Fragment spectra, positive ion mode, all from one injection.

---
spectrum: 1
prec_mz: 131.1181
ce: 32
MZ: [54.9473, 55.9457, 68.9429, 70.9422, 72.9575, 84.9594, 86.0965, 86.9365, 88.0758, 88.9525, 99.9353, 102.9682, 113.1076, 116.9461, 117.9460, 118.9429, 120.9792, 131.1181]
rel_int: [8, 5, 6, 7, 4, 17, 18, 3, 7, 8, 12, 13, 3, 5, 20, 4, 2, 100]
Likely inorganic or metal-containing ion. The spectrum may be mixed. RT 6.3 min.

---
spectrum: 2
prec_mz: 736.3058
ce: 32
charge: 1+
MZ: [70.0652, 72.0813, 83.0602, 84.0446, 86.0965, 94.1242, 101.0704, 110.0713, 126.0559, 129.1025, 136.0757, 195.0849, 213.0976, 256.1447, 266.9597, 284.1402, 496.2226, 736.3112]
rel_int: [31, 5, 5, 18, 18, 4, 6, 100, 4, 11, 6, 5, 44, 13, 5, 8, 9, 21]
Fragments with one fitting formula: 136.0757 C8H10NO+, 129.1025 C6H13N2O+, 110.0713 C5H8N3+, 86.0965 C5H12N+, 84.0446 C4H6NO+, 83.0602 C4H7N2+, 70.0652 C4H8N+. Commonly read as 110.0713 (histidine immonium), 86.0965 (leucine or isoleucine immonium), 84.0446 (glutamate or glutamine fragment), though other structures fit. No formula scored well. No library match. The spectrum may be mixed. RT 6.5 min.

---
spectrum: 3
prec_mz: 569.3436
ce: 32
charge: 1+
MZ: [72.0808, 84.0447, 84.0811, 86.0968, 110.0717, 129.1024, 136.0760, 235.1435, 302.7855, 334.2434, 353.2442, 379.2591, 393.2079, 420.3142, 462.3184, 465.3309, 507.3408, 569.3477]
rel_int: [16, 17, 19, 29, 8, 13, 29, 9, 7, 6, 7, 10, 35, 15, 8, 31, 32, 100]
Fragments with one fitting formula: 136.0760 C8H10NO+, 129.1024 C6H13N2O+, 110.0717 C5H8N3+, 86.0968 C5H12N+, 84.0811 C5H10N+, 84.0447 C4H6NO+, 72.0808 C4H10N+. Commonly read as 136.0760 (tyrosine immonium), 110.0717 (histidine immonium), 86.0968 (leucine or isoleucine immonium), though other structures fit. No formula scored well. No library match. RT 6.5 min.

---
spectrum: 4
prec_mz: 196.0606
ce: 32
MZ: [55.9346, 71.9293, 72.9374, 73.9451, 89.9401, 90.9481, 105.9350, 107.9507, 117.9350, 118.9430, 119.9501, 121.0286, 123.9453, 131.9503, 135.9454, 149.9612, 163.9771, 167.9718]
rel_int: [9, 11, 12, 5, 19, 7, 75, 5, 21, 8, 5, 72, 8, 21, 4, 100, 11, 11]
The ion is C9H10NO4+. Much of the strong signal is not assigned to this ion. The spectrum may be mixed. RT 6.5 min.

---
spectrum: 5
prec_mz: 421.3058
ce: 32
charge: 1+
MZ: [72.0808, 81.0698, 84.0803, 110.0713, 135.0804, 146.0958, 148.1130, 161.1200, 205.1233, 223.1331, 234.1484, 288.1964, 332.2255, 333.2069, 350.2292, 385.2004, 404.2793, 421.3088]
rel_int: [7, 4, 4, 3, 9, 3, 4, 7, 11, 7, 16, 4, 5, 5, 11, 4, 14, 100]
Ion formula probably C24H41N2O4+. The spectrum may be mixed. RT 6.5 min.
Peaks:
- 72.0808 C4H10N+
- 81.0698 C6H9+
- 84.0803 C5H10N+
- 135.0804 C9H11O+
- 146.0958 C10H12N+
- 148.1130 C10H14N+
- 161.1200 C11H15N+•
- 205.1233 C13H17O2+
- 223.1331 C13H19O3+ loss of C11H22N2O
- 234.1484 C14H20NO2+ loss of C10H21NO2
- 288.1964 C18H26NO2+ loss of C6H15NO2
- 333.2069 C20H29O4+ loss of C4H12N2
- 404.2793 C24H38NO4+ loss of NH3
- 421.3088 C24H41N2O4+ (precursor)

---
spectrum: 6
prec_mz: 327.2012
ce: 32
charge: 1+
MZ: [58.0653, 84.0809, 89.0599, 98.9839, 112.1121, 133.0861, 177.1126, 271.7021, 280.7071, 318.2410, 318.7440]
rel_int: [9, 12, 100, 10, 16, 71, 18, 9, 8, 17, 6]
Fragments with one fitting formula: 133.0861 C6H13O3+, 112.1121 C7H14N+, 89.0599 C4H9O2+, 84.0809 C5H10N+, 58.0653 C3H8N+. Commonly read as 133.0861 (polyethylene glycol unit), 89.0599 (polyethylene glycol unit), though other structures fit. No formula scored well. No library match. RT 6.5 min.

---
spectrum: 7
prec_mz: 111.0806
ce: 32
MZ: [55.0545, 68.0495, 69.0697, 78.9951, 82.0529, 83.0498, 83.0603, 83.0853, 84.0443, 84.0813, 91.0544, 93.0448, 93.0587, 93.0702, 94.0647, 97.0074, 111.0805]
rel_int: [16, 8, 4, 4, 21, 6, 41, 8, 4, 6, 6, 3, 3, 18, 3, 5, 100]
Losses from the precursor: H2O to 93.0702. Fragments with one fitting formula: 93.0702 C7H9+, 83.0853 C6H11+, 83.0603 C4H7N2+, 69.0697 C5H9+, 68.0495 C4H6N+, 55.0545 C4H7+. No formula scored well. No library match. The spectrum may be mixed. RT 6.3 min.

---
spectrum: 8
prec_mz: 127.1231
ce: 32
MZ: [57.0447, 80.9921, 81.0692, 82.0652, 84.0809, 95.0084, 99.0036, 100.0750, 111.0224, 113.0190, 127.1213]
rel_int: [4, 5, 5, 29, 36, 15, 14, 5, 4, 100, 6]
Ion formula probably C7H15N2+. This spectrum alone may not be enough to confirm it. Much of the strong signal is not assigned to this ion. The spectrum may be mixed. RT 6.5 min.

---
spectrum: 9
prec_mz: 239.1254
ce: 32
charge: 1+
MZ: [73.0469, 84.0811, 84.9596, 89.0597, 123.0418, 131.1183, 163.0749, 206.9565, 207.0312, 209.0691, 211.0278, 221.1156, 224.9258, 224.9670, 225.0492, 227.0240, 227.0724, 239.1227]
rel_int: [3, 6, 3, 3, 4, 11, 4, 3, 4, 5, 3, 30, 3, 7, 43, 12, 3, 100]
Likely siloxane background ion. A better scan would help confirm this. The spectrum may be mixed. RT 6.5 min.

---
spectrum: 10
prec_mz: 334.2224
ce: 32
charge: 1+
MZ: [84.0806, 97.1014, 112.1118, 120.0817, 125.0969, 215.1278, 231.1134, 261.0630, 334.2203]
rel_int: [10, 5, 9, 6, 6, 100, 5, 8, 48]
Formula candidates: C16H32NO6+ (score 0.83, explains 58%). Assuming C16H32NO6+: peaks explained: 215.1278 C11H19O4+, 125.0969 C8H13O+, 120.0817 C8H10N+, 112.1118 C7H14N+, 97.1014 C7H13+, 84.0806 C5H10N+. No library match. RT 6.6 min.

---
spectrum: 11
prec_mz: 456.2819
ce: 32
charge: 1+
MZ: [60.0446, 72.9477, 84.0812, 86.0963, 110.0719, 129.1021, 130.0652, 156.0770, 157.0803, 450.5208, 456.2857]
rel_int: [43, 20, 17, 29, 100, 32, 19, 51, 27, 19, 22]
Fragments with one fitting formula: 156.0770 C6H10N3O2+, 130.0652 C9H8N+, 129.1021 C6H13N2O+, 110.0719 C5H8N3+, 86.0963 C5H12N+, 84.0812 C5H10N+, 60.0446 C2H6NO+. Commonly read as 130.0652 (indole methylene), 110.0719 (histidine immonium), 86.0963 (leucine or isoleucine immonium), though other structures fit. Formula candidates: C21H38N5O6+ (score 0.50, explains 76%). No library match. The spectrum may be mixed. RT 6.5 min.

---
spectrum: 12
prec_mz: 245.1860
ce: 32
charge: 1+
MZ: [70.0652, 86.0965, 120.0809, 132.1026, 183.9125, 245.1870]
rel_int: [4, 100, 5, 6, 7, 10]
Ion formula probably C12H25N2O3+. A better scan would help confirm this. RT 6.4 min.
Peaks:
- 70.0652 C4H8N+ loss of C8H17NO3
- 86.0965 C5H12N+ loss of C7H13NO3
- 120.0809 C8H10N+ loss of C4H15NO3
- 132.1026 C6H14NO2+ loss of C6H11NO
- 245.1870 C12H25N2O3+ (precursor)

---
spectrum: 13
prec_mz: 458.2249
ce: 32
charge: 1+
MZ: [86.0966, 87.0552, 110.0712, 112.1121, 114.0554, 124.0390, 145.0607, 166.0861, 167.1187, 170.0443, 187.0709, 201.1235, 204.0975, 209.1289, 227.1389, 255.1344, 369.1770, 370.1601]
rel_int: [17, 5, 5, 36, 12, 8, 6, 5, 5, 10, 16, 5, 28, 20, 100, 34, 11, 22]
C19H32N5O8+; most likely C19H31N5O8 as [M+H]+. No structure assigned. RT 6.6 min.
Peaks:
- 86.0966 C5H12N+
- 87.0552 C3H7N2O+
- 110.0712 C5H8N3+
- 112.1121 C7H14N+
- 114.0554 C5H8NO2+
- 124.0390 C6H6NO2+
- 145.0607 C5H9N2O3+
- 166.0861 C9H12NO2+
- 167.1187 C9H15N2O+
- 170.0443 C7H8NO4+
- 187.0709 C7H11N2O4+
- 201.1235 C9H17N2O3+
- 204.0975 C7H14N3O4+
- 209.1289 C11H17N2O2+
- 227.1389 C11H19N2O3+
- 255.1344 C12H19N2O4+
- 369.1770 C16H25N4O6+ loss of C3H7NO2
- 370.1601 C16H24N3O7+ loss of C3H8N2O

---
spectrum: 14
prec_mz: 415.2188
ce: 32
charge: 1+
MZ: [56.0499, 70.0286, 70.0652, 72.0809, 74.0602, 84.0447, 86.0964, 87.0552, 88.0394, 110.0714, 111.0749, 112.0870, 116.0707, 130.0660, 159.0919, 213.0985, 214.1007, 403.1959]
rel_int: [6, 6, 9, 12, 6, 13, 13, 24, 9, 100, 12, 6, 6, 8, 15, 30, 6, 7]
C18H31N4O7+; most likely C18H30N4O7 as [M+H]+. No structure assigned. A better scan would help confirm this. The spectrum may be mixed. RT 6.4 min.
Peaks:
- 56.0499 C3H6N+
- 70.0286 C3H4NO+
- 70.0652 C4H8N+
- 72.0809 C4H10N+
- 74.0602 C3H8NO+
- 84.0447 C4H6NO+
- 86.0964 C5H12N+
- 87.0552 C3H7N2O+
- 88.0394 C3H6NO2+
- 110.0714 C5H8N3+
- 112.0870 C5H10N3+
- 116.0707 C5H10NO2+
- 130.0660 C9H8N+
- 159.0919 C10H11N2+
- 213.0985 C8H13N4O3+

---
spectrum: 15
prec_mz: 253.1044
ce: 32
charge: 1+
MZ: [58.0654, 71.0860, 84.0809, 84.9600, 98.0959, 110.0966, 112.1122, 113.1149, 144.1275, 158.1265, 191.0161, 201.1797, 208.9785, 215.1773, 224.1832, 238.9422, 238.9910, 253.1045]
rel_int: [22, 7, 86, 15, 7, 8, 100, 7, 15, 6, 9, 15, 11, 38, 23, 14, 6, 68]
Likely inorganic or metal-containing ion. A better scan would help confirm this. The spectrum may be mixed. RT 6.4 min.

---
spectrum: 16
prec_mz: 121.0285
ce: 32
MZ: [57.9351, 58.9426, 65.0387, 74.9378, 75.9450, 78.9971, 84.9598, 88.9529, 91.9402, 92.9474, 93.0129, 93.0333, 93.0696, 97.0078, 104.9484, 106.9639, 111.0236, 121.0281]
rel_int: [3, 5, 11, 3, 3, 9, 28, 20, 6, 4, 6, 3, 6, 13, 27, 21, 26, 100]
The ion is C7H5O2+. Possibly formed in the source. Much of the strong signal is not assigned to this ion. The spectrum may be mixed. RT 6.5 min.

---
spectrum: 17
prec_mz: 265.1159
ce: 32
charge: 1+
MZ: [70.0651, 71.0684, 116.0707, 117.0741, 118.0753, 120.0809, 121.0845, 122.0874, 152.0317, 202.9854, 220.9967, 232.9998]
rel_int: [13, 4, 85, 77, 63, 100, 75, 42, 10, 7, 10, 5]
Ion formula probably C11H18N2NaO4+. The spectrum may be mixed. RT 6.4 min.
Peaks:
- 70.0651 C4H8N+ loss of C7H10NNaO4
- 116.0707 C5H10NO2+ loss of C6H8NNaO2
- 120.0809 C8H10N+ loss of C3H8NNaO4
- 152.0317 C5H7NNaO3+ loss of C6H11NO

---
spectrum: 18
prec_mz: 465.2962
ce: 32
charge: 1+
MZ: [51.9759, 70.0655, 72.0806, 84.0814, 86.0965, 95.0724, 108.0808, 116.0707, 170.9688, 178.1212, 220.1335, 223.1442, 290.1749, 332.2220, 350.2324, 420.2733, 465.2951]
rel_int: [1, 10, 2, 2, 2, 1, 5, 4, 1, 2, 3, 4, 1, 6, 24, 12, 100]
Fragments with one fitting formula: 116.0707 C5H10NO2+, 108.0808 C7H10N+, 86.0965 C5H12N+, 72.0806 C4H10N+, 70.0655 C4H8N+. Commonly read as 70.0655 (proline immonium), though other structures fit. No formula scored well. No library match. RT 6.4 min.

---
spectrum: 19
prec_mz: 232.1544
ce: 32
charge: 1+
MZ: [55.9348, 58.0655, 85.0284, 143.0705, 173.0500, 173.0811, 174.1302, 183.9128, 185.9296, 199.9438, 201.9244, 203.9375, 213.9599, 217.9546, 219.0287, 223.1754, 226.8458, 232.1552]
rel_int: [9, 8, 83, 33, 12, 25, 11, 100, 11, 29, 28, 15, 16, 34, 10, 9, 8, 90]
Ion formula probably C11H22NO4+. This spectrum alone may not be enough to confirm it. Much of the strong signal is not assigned to this ion. RT 6.5 min.

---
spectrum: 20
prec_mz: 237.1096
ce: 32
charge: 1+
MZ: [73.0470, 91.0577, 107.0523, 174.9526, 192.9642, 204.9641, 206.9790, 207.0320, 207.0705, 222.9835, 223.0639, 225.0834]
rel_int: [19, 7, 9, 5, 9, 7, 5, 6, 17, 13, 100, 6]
Likely siloxane background ion. The spectrum may be mixed. RT 6.4 min.

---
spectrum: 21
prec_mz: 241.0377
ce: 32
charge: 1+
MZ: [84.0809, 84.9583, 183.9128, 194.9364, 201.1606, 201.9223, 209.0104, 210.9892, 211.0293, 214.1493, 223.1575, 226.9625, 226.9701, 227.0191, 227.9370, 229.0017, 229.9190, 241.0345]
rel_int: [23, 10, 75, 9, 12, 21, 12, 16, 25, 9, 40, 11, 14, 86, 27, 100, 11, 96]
Likely metal adduct ion. RT 6.4 min.

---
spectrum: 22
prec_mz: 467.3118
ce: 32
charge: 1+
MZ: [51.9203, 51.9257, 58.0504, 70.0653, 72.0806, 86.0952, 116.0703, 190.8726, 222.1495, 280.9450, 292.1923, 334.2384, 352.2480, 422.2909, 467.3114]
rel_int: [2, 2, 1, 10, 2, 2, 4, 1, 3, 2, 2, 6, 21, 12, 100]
Losses from the precursor: CH3NO to 422.2909. Formula candidates: C25H43N2O6+ (score 0.84, explains 67%). The first would be C25H42N2O6 as [M+H]+. Assuming C25H43N2O6+: assigned ions: 422.2909 C24H40NO5+, 352.2480 C20H34NO4+, 334.2384 C20H32NO3+, 222.1495 C13H20NO2+, 116.0703 C5H10NO2+, 72.0806 C4H10N+, 70.0653 C4H8N+. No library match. RT 6.6 min.

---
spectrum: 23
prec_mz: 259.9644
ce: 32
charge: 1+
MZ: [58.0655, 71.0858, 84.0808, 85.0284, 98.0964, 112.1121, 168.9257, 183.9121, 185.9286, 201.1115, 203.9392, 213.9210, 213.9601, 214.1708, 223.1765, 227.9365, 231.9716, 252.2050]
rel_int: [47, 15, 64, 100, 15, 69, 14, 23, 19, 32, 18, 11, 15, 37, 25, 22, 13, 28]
Ion formula probably C7H9Cl3NO3+. The spectrum may be mixed. RT 6.4 min.

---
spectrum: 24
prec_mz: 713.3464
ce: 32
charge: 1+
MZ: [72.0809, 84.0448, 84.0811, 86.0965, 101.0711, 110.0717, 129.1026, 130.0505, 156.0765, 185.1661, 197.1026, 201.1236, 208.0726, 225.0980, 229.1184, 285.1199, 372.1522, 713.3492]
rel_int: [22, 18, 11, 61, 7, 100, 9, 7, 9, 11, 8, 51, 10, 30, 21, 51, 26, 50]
Ion formula probably C30H49N8O12+. The spectrum may be mixed. RT 6.4 min.
Peaks:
- 72.0809 C4H10N+
- 84.0448 C4H6NO+
- 84.0811 C5H10N+
- 86.0965 C5H12N+
- 101.0711 C4H9N2O+
- 110.0717 C5H8N3+
- 129.1026 C6H13N2O+
- 130.0505 C5H8NO3+
- 156.0765 C6H10N3O2+
- 201.1236 C9H17N2O3+
- 208.0726 C9H10N3O3+
- 229.1184 C10H17N2O4+
- 285.1199 C11H17N4O5+
- 372.1522 C14H22N5O7+
- 713.3492 C30H49N8O12+ (precursor)

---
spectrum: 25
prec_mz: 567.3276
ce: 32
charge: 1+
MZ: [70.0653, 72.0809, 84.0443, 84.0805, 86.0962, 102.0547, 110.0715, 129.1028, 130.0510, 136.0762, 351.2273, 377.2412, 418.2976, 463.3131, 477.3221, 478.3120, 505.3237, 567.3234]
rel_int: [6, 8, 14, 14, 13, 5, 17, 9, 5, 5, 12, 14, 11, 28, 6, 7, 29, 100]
Fragments with one fitting formula: 136.0762 C8H10NO+, 129.1028 C6H13N2O+, 110.0715 C5H8N3+, 102.0547 C4H8NO2+, 86.0962 C5H12N+, 84.0805 C5H10N+, 84.0443 C4H6NO+, 72.0809 C4H10N+, 70.0653 C4H8N+. Commonly read as 136.0762 (tyrosine immonium), 110.0715 (histidine immonium), 86.0962 (leucine or isoleucine immonium), though other structures fit. No formula scored well. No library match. The spectrum may be mixed. RT 6.3 min.

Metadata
Organism: Homo sapiens
Mass spectrometer: Thermo Q Exactive HF-X Orbitrap
Birth outcome: Not-live birth
Clinical group: low semen quality
Material: seminal plasma
Sample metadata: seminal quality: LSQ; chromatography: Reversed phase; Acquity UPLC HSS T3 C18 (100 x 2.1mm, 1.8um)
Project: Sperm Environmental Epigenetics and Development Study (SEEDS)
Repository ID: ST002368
